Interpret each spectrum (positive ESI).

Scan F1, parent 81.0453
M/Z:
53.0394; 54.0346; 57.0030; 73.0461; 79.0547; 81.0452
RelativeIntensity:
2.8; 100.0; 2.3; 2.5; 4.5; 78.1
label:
-; C3H4N+ loss of HCN; -; -; -; C4H5N2+ (precursor)
-> C4H5N2+; most likely C4H4N2 as [M+H]+. No structure assigned. Elutes at 538 s.
Chance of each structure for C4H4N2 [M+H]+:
  Pyrazine, c1cnccn1 (0.22)
  Pyrimidine, c1cncnc1 (0.16)
  Pyridazine, c1ccnnc1 (0.05)
  not listed (0.57)

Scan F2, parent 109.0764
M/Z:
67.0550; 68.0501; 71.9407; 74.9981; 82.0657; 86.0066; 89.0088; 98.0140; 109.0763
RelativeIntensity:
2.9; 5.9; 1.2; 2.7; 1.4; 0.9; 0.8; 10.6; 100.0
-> Composition C6H9N2+; not identified further. Elutes at 538 s.

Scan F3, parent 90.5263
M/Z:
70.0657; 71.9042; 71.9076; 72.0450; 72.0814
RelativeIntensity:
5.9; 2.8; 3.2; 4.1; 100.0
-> Formula: undetermined. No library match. Elutes at 542 s.

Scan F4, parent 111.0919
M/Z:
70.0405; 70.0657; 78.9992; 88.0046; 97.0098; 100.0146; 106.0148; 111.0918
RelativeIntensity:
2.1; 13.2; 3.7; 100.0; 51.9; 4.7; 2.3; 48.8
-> Composition C6H11N2+; not identified further. A better scan would help confirm this. Much of the strong signal is not assigned to this ion. Elutes at 542 s.

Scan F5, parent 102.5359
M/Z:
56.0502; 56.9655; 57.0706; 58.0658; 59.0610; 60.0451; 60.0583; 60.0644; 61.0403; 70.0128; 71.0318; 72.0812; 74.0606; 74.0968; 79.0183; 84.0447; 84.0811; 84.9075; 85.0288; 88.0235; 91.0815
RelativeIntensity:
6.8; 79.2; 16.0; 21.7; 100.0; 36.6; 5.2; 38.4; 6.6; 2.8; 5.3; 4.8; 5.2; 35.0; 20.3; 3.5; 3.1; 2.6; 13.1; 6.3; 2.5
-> Formula: undetermined. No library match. Elutes at 544 s.

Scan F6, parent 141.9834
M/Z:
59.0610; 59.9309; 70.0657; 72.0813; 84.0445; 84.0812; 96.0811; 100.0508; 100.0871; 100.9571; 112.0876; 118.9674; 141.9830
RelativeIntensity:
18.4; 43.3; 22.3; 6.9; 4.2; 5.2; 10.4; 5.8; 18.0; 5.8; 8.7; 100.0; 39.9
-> Reads as inorganic or metal-containing ion. A better scan would help confirm this. Elutes at 544 s.

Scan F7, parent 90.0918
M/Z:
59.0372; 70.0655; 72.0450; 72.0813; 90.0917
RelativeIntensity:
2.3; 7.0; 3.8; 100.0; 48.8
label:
-; -; -; C4H10N+ loss of H2O; C4H12NO+ (precursor)
-> Tentatively Dimethylethanolamine, CN(C)CCO or a related isomer (C4H11NO, [M+H]+). Elutes at 545 s.
Chance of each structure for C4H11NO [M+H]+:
  Dimethylethanolamine, CN(C)CCO (0.47)
  not listed (0.53)

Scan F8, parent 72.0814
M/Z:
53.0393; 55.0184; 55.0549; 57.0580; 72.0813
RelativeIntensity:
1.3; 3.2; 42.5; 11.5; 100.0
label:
-; -; C4H7+ loss of NH3; -; C4H10N+ (precursor)
-> Ion formula probably C4H10N+. Elutes at 545 s.

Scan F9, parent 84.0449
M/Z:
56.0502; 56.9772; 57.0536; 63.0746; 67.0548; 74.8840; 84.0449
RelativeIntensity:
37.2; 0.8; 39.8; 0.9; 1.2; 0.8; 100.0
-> Ion formula probably C4H6NO+. This spectrum alone may not be enough to confirm it. Elutes at 545 s.

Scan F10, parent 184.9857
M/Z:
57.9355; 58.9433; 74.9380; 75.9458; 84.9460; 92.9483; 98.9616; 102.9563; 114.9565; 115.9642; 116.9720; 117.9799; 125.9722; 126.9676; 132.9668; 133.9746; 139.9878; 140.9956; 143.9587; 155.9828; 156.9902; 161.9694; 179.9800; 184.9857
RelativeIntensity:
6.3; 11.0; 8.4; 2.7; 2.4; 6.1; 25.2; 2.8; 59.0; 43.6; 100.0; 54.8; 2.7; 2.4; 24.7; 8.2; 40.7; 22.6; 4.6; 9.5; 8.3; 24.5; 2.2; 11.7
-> Reads as inorganic or metal-containing ion. Elutes at 547 s.

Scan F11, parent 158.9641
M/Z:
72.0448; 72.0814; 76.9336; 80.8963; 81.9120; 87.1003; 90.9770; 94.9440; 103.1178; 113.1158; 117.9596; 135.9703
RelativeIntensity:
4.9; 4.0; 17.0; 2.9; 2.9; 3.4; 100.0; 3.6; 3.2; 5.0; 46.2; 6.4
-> Reads as inorganic or metal-containing ion. Elutes at 547 s.

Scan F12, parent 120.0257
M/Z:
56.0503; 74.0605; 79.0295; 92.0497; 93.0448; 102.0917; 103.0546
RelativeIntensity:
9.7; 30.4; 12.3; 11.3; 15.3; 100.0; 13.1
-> Formula: undetermined. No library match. Elutes at 549 s.

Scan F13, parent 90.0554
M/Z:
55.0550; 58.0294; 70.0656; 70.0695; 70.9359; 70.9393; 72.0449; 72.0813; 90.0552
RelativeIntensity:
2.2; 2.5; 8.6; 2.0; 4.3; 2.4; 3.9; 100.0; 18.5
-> Composition C3H8NO2+; not identified further. Much of the strong signal is not assigned to this ion. Elutes at 550 s.

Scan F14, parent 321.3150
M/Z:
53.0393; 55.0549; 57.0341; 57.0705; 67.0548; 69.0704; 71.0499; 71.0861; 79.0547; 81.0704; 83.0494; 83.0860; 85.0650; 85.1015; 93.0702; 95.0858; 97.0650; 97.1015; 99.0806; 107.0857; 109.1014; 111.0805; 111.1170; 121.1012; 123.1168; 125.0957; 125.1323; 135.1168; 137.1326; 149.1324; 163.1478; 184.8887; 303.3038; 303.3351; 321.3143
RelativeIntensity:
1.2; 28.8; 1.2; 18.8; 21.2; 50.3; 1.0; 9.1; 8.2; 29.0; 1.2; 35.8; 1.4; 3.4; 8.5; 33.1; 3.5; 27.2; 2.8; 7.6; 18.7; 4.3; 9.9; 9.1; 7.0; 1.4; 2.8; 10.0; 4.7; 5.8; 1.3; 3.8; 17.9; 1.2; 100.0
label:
-; C4H7+; -; C4H9+; C5H7+; C5H9+; -; C5H11+; C6H7+; C6H9+; -; C6H11+; -; C6H13+; C7H9+; C7H11+; C6H9O+; C7H13+; C6H11O+; C8H11+; C8H13+; C7H11O+; C8H15+; C9H13+; C9H15+; -; C9H17+; C10H15+; C10H17+; C11H17+; -; -; C22H39+ loss of H2O; -; C22H41O+ (precursor)
-> C22H41O+; most likely C22H42O2 as [M+H-H2O]+. No structure assigned. Class: Fatty Acyls. Elutes at 552 s.

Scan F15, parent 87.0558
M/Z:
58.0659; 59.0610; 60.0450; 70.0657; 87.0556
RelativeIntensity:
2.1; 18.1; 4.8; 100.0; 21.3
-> Ion formula probably C3H7N2O+. This spectrum alone may not be enough to confirm it. Elutes at 552 s.

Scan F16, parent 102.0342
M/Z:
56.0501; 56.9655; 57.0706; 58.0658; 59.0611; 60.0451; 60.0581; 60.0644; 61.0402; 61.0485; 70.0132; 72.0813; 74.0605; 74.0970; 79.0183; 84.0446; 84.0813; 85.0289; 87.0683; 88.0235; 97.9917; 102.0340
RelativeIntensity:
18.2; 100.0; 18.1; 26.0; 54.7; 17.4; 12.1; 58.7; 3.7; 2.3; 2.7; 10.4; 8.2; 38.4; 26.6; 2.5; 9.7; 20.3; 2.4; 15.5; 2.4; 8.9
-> Formula: undetermined. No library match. Elutes at 552 s.

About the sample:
Mass spectrometer: Q Exactive Plus
Material: backyard soil
Method: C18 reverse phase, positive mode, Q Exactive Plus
Setting: city: Norman
Extract: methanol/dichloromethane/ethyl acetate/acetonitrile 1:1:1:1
State: OK
Data set: Universtiy of Oklahoma USA soils 2019
Tags: soil, citizen science
